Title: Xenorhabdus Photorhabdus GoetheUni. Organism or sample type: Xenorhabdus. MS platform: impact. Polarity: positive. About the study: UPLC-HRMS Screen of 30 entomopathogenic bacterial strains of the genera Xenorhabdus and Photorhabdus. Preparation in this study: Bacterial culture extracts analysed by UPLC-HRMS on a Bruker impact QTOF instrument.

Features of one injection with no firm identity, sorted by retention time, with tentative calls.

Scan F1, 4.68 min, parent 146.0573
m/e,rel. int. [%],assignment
118.063,100,C6H9NNa+ (CO lost)
117.056,35,
116.048,16,
119.066,12,
115.051,5,
144.076,4,
126.092,4,
108.051,4,
105.045,3,
143.073,3,
100.072,3,
102.048,3,
144.102,3,
127.947,2,
Annotation?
Best ion formula, uncertain: C7H9NNaO+. This spectrum alone may not be enough to confirm it. (p = 0.50)

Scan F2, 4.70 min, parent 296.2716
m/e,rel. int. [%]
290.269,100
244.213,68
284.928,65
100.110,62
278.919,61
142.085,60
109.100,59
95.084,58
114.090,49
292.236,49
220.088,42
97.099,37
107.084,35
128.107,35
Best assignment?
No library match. No confident formula.

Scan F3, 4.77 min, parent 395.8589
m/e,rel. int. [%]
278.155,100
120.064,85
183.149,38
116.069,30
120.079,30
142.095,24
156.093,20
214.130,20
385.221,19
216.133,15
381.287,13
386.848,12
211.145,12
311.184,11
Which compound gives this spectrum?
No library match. No confident formula. Fragments with one fitting formula: 120.064 C4H10NO3+, 116.069 C5H10NO2+.

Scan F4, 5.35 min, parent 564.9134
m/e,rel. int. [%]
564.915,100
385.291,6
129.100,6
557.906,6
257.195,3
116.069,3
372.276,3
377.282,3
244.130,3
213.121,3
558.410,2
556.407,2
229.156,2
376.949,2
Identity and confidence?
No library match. No confident formula. Fragments with one fitting formula: 116.069 C5H10NO2+.

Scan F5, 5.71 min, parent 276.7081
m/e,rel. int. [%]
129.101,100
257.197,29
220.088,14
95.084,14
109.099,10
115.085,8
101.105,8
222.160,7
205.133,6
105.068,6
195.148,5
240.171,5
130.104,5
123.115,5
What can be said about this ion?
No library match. No confident formula.

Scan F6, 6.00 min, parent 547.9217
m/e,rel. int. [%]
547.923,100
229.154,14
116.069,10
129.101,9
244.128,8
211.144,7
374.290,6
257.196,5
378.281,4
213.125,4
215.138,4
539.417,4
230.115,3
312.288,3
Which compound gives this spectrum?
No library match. No confident formula. Fragments with one fitting formula: 116.069 C5H10NO2+.

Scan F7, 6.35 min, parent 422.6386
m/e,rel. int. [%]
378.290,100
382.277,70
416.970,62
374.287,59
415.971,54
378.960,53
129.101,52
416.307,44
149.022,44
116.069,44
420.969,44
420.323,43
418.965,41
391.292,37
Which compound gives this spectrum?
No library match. No confident formula. Fragments with one fitting formula: 116.069 C5H10NO2+.

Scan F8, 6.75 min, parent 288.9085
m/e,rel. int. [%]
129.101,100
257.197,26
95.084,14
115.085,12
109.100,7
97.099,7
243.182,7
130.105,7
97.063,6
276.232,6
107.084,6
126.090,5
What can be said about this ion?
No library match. No confident formula.

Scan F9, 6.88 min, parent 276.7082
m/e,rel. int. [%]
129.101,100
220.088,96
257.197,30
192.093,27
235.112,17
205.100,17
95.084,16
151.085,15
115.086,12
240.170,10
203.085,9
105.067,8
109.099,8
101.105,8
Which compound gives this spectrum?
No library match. No confident formula.

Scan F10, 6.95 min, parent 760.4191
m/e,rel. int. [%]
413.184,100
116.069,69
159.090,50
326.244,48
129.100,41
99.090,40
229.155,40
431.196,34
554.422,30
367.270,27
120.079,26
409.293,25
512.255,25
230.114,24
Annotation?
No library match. No confident formula. Fragments with one fitting formula: 116.069 C5H10NO2+, 99.090 C5H11N2+.

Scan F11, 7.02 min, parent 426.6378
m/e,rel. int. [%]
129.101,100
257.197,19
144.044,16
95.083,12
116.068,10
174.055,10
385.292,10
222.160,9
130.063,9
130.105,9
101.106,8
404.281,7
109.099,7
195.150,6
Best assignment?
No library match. No confident formula. Fragments with one fitting formula: 116.068 C5H10NO2+, 101.106 C5H13N2+.

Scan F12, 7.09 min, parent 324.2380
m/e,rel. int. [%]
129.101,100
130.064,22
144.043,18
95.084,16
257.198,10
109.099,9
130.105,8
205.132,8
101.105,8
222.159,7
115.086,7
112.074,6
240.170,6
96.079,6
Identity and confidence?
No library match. Candidate ion formulas, none certain: C16H30N5O2+ (score 0.15, explains 90%). Fragments with one fitting formula: 115.086 C5H11N2O+, 101.105 C5H13N2+.

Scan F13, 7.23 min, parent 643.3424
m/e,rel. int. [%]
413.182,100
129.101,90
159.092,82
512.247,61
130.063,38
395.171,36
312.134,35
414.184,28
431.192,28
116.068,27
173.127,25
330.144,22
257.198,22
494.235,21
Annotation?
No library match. No confident formula. Fragments with one fitting formula: 116.068 C5H10NO2+.

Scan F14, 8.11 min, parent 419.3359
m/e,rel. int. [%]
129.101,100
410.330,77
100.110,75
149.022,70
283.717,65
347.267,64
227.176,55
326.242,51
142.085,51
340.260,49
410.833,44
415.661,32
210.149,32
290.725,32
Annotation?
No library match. No confident formula. Fragments with one fitting formula: 100.110 C6H14N+.

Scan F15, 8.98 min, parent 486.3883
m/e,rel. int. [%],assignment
129.101,100,
147.111,49,C6H15N2O2+
340.260,39,C23H34NO+ (C3H18N2O4 lost)
100.111,39,C6H14N+
486.390,34,precursor
174.055,27,C10H8NO2+
130.084,25,C6H12NO2+
114.089,24,C6H12NO+
290.726,24,
312.290,21,C19H38NO2+ (C7H14N2O3 lost)
257.196,20,
151.085,19,C8H11N2O+
95.084,18,C7H11+
283.716,17,
Annotation?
Likely formula C26H51N3O5 ([M+H]+, ion C26H52N3O5+). A better scan would help confirm this. (p = 0.84).
Structure candidates for C26H51N3O5 [M+H]+, most likely first: CCCCCCCCCCCC(O)CC(=O)NC(C(=O)NC(CCCCN)C(=O)O)C(C)CC (in silico), p=8% | CCCCCCCCCCCC(O)CC(=O)NC(CC(C)C)C(=O)NC(CCCCN)C(=O)O (in silico), p=3% | none of these, p=89%

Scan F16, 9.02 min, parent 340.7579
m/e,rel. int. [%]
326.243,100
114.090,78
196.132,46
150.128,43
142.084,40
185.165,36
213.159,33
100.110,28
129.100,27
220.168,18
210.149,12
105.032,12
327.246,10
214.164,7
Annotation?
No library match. No confident formula. Fragments with one fitting formula: 100.110 C6H14N+.

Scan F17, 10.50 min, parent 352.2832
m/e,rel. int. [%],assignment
132.100,100,C6H14NO2+
109.100,40,C8H13+
95.082,35,
352.278,30,precursor
219.084,29,
121.099,21,C9H13+
135.114,17,C10H15+
98.103,15,
300.104,15,
137.095,14,C9H13O+
110.058,14,C6H8NO+
130.993,14,
270.048,14,
103.093,13,
What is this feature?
Best ion formula, uncertain: C21H38NO3+. (p = 0.83)

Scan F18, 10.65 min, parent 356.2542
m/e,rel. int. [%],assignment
356.257,100,precursor
132.101,45,C6H14NO2+
121.099,7,
97.099,6,C7H13+
135.114,5,
109.099,4,
130.085,4,C6H12NO2+
191.178,3,C14H23+ (C7H12NNaO2 lost)
280.035,3,
98.103,3,
340.284,2,
111.116,2,C8H15+
95.087,2,
144.041,2,C7H7NNaO+
Annotation?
Likely formula C21H35NO2 ([M+Na]+, ion C21H35NNaO2+). Class: Benzene and substituted derivatives. This ion alone may not settle the call. (p = 0.87)

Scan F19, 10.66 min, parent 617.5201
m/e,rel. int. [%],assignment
142.085,100,C7H12NO2+
326.244,98,
340.260,56,
213.159,48,
114.089,41,C6H12NO+
235.179,34,C14H23N2O+
227.175,27,
439.328,24,
327.245,24,
196.134,23,
453.342,22,
255.168,18,
333.753,18,
446.336,15,
Which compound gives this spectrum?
Best ion formula, uncertain: C36H70N2NaO4+. This ion alone may not settle the call. (p = 0.62)

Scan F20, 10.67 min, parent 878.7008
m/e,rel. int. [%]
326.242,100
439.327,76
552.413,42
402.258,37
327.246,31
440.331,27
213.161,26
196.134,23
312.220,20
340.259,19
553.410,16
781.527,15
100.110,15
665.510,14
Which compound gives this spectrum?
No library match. No confident formula. Fragments with one fitting formula: 100.110 C6H14N+.

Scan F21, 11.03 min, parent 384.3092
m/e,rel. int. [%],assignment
132.100,100,C6H14NO2+
95.084,16,C7H11+
109.100,10,C8H13+
382.271,8,
119.083,7,C9H11+
133.103,6,
129.101,5,
107.083,5,C8H11+
97.061,4,
320.290,3,
130.085,3,
137.096,3,
366.303,3,
97.100,3,
Which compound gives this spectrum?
Best ion formula, uncertain: C22H42NO4+. Class: Carboxylic acids and derivatives. (p = 0.89)

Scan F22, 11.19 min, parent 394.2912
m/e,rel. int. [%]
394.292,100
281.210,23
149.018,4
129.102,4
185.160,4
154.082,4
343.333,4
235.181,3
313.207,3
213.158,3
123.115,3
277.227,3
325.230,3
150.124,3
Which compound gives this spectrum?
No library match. No confident formula.

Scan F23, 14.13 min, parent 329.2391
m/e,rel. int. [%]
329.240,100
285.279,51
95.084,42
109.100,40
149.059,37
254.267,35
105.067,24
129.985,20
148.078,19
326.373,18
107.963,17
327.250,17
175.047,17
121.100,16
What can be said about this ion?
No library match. No confident formula.
